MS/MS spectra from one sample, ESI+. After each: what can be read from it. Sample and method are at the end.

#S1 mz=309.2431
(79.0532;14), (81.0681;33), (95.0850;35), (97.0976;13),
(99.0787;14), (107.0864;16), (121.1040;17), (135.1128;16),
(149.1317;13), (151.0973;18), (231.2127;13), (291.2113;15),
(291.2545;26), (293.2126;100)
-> Tentative composition C19H33O3+. tR 333 s.

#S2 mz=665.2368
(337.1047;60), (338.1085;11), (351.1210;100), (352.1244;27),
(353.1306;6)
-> Tentative formulas, best first: C37H38NaO10+ 0.27. tR 335 s.

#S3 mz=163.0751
(92.0579;3), (105.0328;31) "C7H5O+ (C3H6O lost)", (119.0480;21), (120.0588;3),
(163.0750;100) "precursor"
-> Likely formula C10H10O2 ([M+H]+, ion C10H11O2+). Confidence 0.82. tR 335 s.
Possible structures for C10H10O2 [M+H]+ (probability): 3,4-dimethoxy-7-methylidenebicyclo[4.1.0]hepta-1,3,5-triene, C=C1c2cc(OC)c(OC)cc21: 0.37 | 1-(7-methoxycyclohepta-1,3,4,6-tetraen-1-yl)ethanone, COC1=CC=C=CC=C1C(C)=O: 0.05 | 3-(3-methylphenyl)-3-oxopropanal, Cc1cccc(C(=O)CC=O)c1: 0.05 | Allyl benzoate, C=CCOC(=O)c1ccccc1: 0.03 | something else: 0.50

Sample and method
Organism or sample type: Homo sapiens
Instrument: maXis
Material: feces
Study: Danone fermentation study
Keywords: fecal, fermentation, fermented foods
